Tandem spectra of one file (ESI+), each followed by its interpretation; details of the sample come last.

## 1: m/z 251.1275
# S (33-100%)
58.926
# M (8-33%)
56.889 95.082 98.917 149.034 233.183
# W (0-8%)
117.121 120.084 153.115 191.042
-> Ion formula C14H19O4+; adduct and structure open. This scan alone may not settle the call. Much of the strong signal is not assigned to this ion. Retention time: 3.1 min.

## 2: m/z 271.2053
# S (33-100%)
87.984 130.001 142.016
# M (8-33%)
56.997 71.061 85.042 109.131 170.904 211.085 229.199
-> No annotation. Retention time: 3.1 min.

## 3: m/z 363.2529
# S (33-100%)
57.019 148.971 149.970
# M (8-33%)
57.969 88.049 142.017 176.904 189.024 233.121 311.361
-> Ion formula probably C22H35O4+. Much of the strong signal is not assigned to this ion. Retention time: 3.1 min.

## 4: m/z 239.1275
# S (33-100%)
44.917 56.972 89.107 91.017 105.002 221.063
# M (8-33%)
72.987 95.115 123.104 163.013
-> Unknown. Retention time: 3.1 min.

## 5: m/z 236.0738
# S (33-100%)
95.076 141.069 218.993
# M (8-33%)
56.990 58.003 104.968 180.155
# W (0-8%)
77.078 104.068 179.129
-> Ion formula probably C12H14NO2S+. Much of the strong signal is not assigned to this ion. Retention time: 3.1 min.

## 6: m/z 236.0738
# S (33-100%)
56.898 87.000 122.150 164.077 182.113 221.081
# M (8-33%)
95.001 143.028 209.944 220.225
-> Ion formula C12H14NO2S+; adduct and structure open. This scan alone may not settle the call. Much of the strong signal is not assigned to this ion. Retention time: 3.1 min.

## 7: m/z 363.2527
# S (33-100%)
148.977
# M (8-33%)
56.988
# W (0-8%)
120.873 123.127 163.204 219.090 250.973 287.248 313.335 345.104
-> Ion formula C22H35O4+; adduct and structure open. This scan alone may not settle the call. Much of the strong signal is not assigned to this ion. Retention time: 3.1 min.

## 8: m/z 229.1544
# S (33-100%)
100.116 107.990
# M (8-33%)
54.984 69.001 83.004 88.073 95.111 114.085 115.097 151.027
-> Ion formula probably C11H21N2O3+. This scan alone may not settle the call. Much of the strong signal is not assigned to this ion. Retention time: 3.1 min.

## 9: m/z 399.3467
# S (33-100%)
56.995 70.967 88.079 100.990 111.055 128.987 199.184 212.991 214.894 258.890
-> Ion formula probably C24H47O4+. Much of the strong signal is not assigned to this ion. Retention time: 3.1 min.

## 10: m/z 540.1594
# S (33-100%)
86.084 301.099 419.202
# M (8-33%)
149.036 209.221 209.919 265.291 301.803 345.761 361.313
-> Unknown. Retention time: 3.1 min.

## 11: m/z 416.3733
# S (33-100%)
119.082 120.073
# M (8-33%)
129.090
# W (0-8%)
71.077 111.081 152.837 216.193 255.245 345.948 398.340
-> Ion formula probably C24H50NO4+. Much of the strong signal is not assigned to this ion. Retention time: 3.1 min.

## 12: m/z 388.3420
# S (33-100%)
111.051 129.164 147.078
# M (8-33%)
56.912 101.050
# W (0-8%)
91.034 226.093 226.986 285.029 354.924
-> Ion formula probably C22H46NO4+. Much of the strong signal is not assigned to this ion. Retention time: 3.1 min.

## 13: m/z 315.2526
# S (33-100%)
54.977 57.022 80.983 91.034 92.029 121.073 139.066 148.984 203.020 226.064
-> Ion formula probably C18H35O4+. This scan alone may not settle the call. Much of the strong signal is not assigned to this ion. Retention time: 3.1 min.

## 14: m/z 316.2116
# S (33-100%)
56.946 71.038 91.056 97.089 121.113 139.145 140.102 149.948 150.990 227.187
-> Ion formula probably C16H30NO5+. Much of the strong signal is not assigned to this ion. Retention time: 3.1 min.

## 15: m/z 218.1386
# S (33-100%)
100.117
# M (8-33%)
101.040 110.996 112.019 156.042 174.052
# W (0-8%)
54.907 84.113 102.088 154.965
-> Ion formula probably C10H20NO4+. This scan alone may not settle the call. Much of the strong signal is not assigned to this ion. Retention time: 3.1 min.

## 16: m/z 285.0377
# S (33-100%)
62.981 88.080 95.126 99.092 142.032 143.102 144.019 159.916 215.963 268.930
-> Neutral losses: C2H8NO4P to 144.019. Retention time: 3.1 min.

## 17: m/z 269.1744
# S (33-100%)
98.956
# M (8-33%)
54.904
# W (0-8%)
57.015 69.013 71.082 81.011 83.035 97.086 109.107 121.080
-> Ion formula C15H25O4+; adduct and structure open. This scan alone may not settle the call. Much of the strong signal is not assigned to this ion. Retention time: 3.1 min.

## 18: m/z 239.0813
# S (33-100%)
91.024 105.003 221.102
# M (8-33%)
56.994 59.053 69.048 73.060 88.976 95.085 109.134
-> Ion formula probably C14H11N2O2+. This scan alone may not settle the call. Much of the strong signal is not assigned to this ion. Retention time: 3.1 min.

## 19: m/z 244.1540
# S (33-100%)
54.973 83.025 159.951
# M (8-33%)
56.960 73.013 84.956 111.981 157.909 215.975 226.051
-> Ion formula C12H22NO4+; adduct and structure open. This scan alone may not settle the call. Much of the strong signal is not assigned to this ion. Retention time: 3.1 min.

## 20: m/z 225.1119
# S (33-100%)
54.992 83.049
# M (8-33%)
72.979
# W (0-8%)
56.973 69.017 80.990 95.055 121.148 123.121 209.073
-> Ion formula C12H17O4+; adduct and structure open. This scan alone may not settle the call. Much of the strong signal is not assigned to this ion. Retention time: 3.1 min.

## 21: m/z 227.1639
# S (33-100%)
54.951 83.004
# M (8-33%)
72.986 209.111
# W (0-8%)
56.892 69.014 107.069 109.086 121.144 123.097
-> Ion formula C13H23O3+; adduct and structure open. This scan alone may not settle the call. Much of the strong signal is not assigned to this ion. Retention time: 3.1 min.

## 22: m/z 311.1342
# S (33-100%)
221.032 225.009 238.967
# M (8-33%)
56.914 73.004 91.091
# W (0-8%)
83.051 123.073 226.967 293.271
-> Likely siloxane background ion. This scan alone may not settle the call. Retention time: 3.1 min.

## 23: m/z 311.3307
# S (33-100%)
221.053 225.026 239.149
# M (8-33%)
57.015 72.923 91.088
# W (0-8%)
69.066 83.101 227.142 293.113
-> Likely siloxane background ion. This scan alone may not settle the call. Retention time: 3.1 min.

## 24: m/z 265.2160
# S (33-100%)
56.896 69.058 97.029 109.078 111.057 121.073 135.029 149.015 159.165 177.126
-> Ion formula probably C17H29O2+. Much of the strong signal is not assigned to this ion. Retention time: 3.1 min.

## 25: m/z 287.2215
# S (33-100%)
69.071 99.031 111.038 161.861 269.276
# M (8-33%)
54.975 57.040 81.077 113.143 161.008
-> Ion formula probably C16H31O4+. Much of the strong signal is not assigned to this ion. Retention time: 3.1 min.

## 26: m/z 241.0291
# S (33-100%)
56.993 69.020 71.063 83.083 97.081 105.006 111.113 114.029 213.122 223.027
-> Unassigned. Retention time: 3.1 min.

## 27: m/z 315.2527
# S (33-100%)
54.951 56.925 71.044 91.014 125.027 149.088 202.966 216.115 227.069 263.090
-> Ion formula probably C18H35O4+. This scan alone may not settle the call. Much of the strong signal is not assigned to this ion. Retention time: 3.1 min.

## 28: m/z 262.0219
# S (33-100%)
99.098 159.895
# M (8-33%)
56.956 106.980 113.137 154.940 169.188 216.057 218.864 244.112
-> No confident match or formula. Retention time: 3.1 min.

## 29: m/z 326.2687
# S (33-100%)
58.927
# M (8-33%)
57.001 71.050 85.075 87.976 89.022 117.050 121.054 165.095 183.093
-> Ion formula probably C19H36NO3+. This scan alone may not settle the call. Much of the strong signal is not assigned to this ion. Retention time: 3.1 min.

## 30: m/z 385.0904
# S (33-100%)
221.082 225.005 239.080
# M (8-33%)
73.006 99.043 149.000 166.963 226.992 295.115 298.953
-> Likely siloxane background ion. This scan alone may not settle the call. Retention time: 3.1 min.

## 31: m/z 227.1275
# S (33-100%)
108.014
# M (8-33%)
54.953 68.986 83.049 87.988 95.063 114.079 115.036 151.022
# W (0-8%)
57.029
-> Ion formula C12H19O4+; adduct and structure open. This scan alone may not settle the call. Much of the strong signal is not assigned to this ion. Retention time: 3.1 min.

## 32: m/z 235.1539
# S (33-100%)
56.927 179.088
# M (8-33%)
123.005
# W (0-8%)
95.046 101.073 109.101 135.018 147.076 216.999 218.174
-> No annotation. Retention time: 3.1 min.

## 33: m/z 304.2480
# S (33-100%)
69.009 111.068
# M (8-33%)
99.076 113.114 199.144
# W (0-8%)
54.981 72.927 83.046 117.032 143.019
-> Ion formula probably C16H34NO4+. Another ion of the same compound would help confirm this. Retention time: 3.1 min.

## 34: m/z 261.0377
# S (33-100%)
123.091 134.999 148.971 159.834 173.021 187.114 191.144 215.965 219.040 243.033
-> No annotation. Retention time: 3.1 min.

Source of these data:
Organism: Homo sapiens
Mass spectrometer: Orbitrap Eclipse
Preparation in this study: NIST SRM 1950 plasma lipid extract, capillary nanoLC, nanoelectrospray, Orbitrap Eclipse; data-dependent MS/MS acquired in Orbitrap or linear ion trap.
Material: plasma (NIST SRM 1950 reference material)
Method: MS/MS in quadrupole linear ion trap
Data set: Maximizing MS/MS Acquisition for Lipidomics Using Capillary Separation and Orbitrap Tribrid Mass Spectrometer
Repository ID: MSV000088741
